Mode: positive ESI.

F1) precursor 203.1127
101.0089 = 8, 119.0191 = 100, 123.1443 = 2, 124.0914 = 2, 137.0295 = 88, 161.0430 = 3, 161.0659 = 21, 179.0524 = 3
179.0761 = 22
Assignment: Probably not a sample metabolite as such: magnesium adduct ion, MgC8H19O4+. Confidence 0.80. Retention time: 1.1 min.

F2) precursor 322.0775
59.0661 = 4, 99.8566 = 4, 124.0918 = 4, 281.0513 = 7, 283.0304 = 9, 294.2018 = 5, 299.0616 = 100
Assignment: Reads as siloxane background ion. Confidence 0.95. Retention time: 1.1 min.

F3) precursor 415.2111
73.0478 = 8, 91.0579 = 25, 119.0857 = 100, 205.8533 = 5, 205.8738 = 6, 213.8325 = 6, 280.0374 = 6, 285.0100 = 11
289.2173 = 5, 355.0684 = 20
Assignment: [M+H-H2O]+ of C24H32O7; best candidate, uncertain: Schizandrin, COc1cc2c(c(OC)c1OC)-c1c(cc(OC)c(OC)c1OC)CC(C)(O)C(C)C2. Confidence 0.53. Retention time: 1.1 min.
Assigned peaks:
119.0857: C9H11+
Chance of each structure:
Schizandrin, COc1cc2c(c(OC)c1OC)-c1c(cc(OC)c(OC)c1OC)CC(C)(O)C(C)C2 as [M+H-H2O]+: 0.53
Dimethyldibenzylidene sorbitol, Cc1ccc(C2OC3COC(c4ccc(C)c(C)c4)OC3C(C(O)CO)O2)cc1C as [M+H]+: 0.03
other: 0.44

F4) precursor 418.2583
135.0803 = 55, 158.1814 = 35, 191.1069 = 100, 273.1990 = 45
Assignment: Ion formula probably C24H36NO5+. Confidence 0.52. Retention time: 1.1 min.
Assigned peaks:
135.0803: C9H11O+
191.1069: C12H15O2+

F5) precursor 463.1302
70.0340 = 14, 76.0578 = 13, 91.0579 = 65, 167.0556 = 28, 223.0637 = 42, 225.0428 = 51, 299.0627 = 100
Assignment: Ion formula probably C23H22F3N2O3S+. Likely class: Organooxygen compounds. Confidence 0.90. Retention time: 1.1 min.
Assigned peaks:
91.0579: C4H11S+
299.0627: C16H9F2N2O2+ loss of C7H13FOS

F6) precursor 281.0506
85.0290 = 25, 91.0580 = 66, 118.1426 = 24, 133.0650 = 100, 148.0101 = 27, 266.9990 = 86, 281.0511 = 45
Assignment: Reads as siloxane background ion. Confidence 0.95. Retention time: 1.1 min.

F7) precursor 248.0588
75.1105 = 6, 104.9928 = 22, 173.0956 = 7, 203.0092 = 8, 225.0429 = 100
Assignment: Reads as siloxane background ion. A better scan would help confirm this. Confidence 0.93. Retention time: 1.1 min.

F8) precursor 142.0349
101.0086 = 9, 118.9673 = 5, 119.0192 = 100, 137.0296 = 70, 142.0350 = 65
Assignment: Probably not a sample metabolite as such: magnesium adduct ion, MgC4H8NO3+. Confidence 0.95. Retention time: 1.1 min.

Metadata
Source: Homo sapiens
Instrument: Thermo Scientific Q Exactive Orbitrap
Study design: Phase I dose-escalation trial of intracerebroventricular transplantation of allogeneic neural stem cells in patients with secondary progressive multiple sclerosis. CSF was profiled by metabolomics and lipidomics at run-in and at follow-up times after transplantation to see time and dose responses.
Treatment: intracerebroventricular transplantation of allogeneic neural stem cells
Time: run-in start (before transplantation)
Clinical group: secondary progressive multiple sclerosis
Material: cerebrospinal fluid
Method: lipidomics positive mode
Title: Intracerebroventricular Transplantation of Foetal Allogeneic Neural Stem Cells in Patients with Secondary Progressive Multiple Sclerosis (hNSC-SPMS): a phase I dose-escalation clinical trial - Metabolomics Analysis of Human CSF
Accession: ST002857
